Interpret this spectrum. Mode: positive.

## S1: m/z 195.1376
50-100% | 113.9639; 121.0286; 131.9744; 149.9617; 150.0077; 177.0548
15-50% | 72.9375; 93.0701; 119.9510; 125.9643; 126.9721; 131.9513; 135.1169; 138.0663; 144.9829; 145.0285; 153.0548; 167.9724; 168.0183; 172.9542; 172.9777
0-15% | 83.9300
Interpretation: Tentative composition C12H19O2+. This scan alone may not settle the call. Some main peaks are unassigned, so the spectrum may be mixed. Elutes at 8.2 min.

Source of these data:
Sample origin: Homo sapiens
Acquired on: Q Exactive
Sample: clinical group: healthy; material: urine; method: C18 positive ESI, Q Exactive; extract: methanol
Project: Amerindians UrbanizationGradient
